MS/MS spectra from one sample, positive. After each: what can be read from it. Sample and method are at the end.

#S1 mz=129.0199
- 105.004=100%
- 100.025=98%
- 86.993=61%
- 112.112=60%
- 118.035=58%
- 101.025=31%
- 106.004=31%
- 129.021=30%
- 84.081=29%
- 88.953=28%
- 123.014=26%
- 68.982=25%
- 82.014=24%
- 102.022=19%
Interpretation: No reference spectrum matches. Formula: undetermined. It comes off at 0.6 min.

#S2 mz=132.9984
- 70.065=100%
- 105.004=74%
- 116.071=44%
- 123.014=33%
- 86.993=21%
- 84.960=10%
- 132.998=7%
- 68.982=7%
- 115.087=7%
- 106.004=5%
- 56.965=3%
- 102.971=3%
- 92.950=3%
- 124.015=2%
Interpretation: Probably not a sample metabolite as such: magnesium adduct ion, MgC2H5O5+. It comes off at 0.6 min.

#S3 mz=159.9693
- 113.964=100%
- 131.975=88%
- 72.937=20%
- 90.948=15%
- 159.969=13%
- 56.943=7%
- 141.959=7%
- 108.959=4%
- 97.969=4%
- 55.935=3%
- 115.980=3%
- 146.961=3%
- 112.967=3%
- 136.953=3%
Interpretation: Reads as inorganic or metal-containing ion. It comes off at 0.6 min.

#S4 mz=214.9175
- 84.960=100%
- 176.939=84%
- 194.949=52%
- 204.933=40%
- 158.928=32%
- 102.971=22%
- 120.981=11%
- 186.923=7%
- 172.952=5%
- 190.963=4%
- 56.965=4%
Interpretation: Reads as inorganic or metal-containing ion. It comes off at 0.6 min.

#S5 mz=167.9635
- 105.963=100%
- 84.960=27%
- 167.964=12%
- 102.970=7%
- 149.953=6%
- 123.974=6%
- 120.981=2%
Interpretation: Reads as inorganic or metal-containing ion. It comes off at 0.6 min.

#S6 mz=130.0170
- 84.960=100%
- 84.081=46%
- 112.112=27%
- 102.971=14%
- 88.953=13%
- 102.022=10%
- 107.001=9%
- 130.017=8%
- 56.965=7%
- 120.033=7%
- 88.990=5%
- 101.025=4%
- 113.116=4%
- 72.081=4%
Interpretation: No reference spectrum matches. Formula: undetermined. Losses from the precursor: C2H7N to 84.960. It comes off at 0.6 min.

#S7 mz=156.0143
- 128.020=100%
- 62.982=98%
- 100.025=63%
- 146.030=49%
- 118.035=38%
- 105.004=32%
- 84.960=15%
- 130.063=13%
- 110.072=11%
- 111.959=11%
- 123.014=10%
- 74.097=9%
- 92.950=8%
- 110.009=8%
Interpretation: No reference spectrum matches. Formula: undetermined. Losses from the precursor: CO to 128.020. It comes off at 0.6 min.

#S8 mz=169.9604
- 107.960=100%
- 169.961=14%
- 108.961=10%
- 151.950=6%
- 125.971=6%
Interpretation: Reads as inorganic or metal-containing ion. It comes off at 0.6 min.

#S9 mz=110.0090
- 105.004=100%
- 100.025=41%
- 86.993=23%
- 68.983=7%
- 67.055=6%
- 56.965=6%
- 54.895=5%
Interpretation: Probably not a sample metabolite as such: magnesium adduct ion, MgC3H4NO2+. It comes off at 0.6 min.

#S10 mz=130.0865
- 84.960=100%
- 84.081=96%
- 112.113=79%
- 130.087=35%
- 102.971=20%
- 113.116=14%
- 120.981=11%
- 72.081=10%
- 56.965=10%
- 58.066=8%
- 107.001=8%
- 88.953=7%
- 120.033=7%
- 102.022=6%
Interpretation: Peaks explained: 84.081 C5H10N+, 72.081 C4H10N+, 58.066 C3H8N+. C6H12NO2+; most likely C6H11NO2 as [M+H]+. No structure assigned. Some main peaks are unassigned, so the spectrum may be mixed. It comes off at 0.6 min.

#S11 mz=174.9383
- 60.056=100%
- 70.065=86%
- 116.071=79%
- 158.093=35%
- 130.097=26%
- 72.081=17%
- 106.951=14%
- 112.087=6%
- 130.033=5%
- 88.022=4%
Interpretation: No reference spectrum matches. Formula: undetermined. It comes off at 0.7 min.

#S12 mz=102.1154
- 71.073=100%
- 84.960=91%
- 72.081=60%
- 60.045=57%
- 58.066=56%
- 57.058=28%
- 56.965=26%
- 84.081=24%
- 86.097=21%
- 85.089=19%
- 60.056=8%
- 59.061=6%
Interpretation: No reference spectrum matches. Formula: undetermined. Losses from the precursor: NH3 to 85.089, CH5N to 71.073, C2H7N to 57.058. It comes off at 0.7 min.

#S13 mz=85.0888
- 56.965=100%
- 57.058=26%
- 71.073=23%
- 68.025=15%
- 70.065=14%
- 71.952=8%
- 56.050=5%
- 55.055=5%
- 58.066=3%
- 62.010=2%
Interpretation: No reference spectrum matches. Formula: undetermined. Losses from the precursor: C2H4 to 57.058. It comes off at 0.7 min.

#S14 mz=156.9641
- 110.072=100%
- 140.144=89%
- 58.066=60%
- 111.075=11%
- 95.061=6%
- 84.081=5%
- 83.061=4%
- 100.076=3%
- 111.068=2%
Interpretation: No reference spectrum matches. Formula: undetermined. It comes off at 0.7 min.

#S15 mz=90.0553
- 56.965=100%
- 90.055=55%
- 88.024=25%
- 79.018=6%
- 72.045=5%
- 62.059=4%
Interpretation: Ion formula probably C3H8NO2+. Some main peaks are unassigned, so the spectrum may be mixed. It comes off at 0.7 min.

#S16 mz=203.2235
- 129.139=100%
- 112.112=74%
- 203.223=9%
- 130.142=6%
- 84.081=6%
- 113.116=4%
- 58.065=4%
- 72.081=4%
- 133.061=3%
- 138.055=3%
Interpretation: C10H27N4+; most likely C10H26N4 as [M+H]+. No structure assigned. Likely class: Organonitrogen compounds. It comes off at 0.7 min.
Possible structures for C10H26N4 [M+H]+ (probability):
Spermine, NCCCNCCCCNCCCN, p=30%
not listed, p=70%

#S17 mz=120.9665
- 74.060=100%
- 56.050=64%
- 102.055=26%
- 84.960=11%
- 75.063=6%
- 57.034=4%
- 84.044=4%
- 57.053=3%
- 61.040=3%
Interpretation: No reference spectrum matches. Formula: undetermined. It comes off at 0.7 min.

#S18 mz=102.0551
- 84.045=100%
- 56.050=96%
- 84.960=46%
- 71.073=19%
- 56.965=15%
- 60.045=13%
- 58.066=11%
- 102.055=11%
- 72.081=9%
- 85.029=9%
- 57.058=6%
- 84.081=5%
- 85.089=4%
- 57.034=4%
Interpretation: Peaks explained: 84.045 C4H6NO+, 60.045 C2H6NO+, 58.066 C3H8N+, 56.050 C3H6N+. C4H8NO2+; most likely C4H7NO2 as [M+H]+. No structure assigned. It comes off at 0.8 min.

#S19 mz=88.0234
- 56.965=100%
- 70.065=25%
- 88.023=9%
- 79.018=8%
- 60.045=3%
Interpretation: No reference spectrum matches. Formula: undetermined. It comes off at 0.8 min.

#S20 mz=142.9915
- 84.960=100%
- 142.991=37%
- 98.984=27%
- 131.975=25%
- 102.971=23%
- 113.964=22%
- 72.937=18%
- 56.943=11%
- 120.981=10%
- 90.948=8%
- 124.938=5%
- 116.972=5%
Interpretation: Reads as inorganic or metal-containing ion. It comes off at 0.8 min.

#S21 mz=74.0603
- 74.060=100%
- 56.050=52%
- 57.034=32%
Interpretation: Peaks explained: 57.034 C3H5O+, 56.050 C3H6N+. C3H8NO+; most likely C3H7NO as [M+H]+. No structure assigned. It comes off at 0.8 min.
Possible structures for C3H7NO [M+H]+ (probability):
Aminoacetone, CC(=O)CN, p=39%
Propanamide, CCC(N)=O, p=9%
2-aminoprop-2-en-1-ol, C=C(N)CO, p=3%
not listed, p=49%

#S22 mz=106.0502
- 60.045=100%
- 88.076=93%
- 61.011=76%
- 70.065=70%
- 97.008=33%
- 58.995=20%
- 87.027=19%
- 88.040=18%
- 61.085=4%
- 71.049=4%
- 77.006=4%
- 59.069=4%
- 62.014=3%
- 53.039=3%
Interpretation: Ion formula probably C3H8NO3+. May be an in-source fragment. Some main peaks are unassigned, so the spectrum may be mixed. It comes off at 0.8 min.

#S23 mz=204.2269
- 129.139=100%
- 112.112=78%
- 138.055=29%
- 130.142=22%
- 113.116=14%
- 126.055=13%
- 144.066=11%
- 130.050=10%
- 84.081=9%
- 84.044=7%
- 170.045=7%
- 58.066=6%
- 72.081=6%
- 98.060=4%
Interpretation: Composition C10H27N4+; not identified further. What was isolated is the M+1 isotope of that ion. It comes off at 0.8 min.

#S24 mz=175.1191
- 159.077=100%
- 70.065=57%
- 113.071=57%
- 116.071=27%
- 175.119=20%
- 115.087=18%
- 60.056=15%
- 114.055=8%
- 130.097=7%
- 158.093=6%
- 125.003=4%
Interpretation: Main product ions: 116.071 C5H10NO2+, 115.087 C5H11N2O+, 113.071 C5H9N2O+, 70.065 C4H8N+. Likely Arginine, NC(N)=NCCCC(N)C(=O)O (C6H14N4O2, [M+H]+). Likely class: Carboxylic acids and derivatives. It comes off at 0.8 min.
Possible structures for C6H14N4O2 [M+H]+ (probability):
Arginine, NC(N)=NCCCC(N)C(=O)O, p=88%
not listed, p=12%

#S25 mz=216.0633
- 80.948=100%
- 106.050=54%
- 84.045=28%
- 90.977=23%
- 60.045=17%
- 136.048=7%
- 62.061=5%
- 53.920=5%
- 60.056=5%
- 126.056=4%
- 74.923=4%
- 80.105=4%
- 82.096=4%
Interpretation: Ion formula probably C5H15NO6P+. The call may need more than this one scan. Some main peaks are unassigned, so the spectrum may be mixed. It comes off at 0.8 min.

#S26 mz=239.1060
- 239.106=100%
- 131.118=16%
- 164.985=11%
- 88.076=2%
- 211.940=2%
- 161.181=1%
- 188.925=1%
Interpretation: Assigned ions: 131.118 C6H15N2O+, 88.076 C4H10NO+. Tentatively 4-(2-Hydroxyethyl)-1-piperazineethanesulfonic acid, O=S(=O)(O)CCN1CCN(CCO)CC1 (C8H18N2O4S, [M+H]+). Likely class: Diazinanes. It comes off at 0.8 min.
Possible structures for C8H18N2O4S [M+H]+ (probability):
4-(2-Hydroxyethyl)-1-piperazineethanesulfonic acid, O=S(=O)(O)CCN1CCN(CCO)CC1, p=62%
not listed, p=38%

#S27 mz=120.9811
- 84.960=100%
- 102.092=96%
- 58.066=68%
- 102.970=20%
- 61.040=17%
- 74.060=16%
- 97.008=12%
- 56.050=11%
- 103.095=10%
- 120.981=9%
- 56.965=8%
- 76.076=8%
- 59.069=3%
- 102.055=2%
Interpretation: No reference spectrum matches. Formula: undetermined. Losses from the precursor: H2O to 102.970, 2 H2O to 84.960. It comes off at 0.8 min.

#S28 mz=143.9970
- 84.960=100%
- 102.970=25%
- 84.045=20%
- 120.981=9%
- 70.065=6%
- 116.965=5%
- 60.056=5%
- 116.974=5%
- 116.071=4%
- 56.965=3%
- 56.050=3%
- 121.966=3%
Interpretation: Probably not a sample metabolite as such: calcium adduct ion, CaC4H5N2Na+. This scan alone may not settle the call. It comes off at 0.8 min.

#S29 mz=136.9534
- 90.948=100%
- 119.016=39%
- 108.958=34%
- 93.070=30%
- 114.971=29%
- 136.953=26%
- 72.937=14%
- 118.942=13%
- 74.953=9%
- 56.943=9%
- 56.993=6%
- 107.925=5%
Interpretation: Reads as inorganic or metal-containing ion. It comes off at 0.8 min.

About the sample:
Run details: run type: pooled QC; method: positive mode, data-dependent MS2, Q Exactive
Dataset: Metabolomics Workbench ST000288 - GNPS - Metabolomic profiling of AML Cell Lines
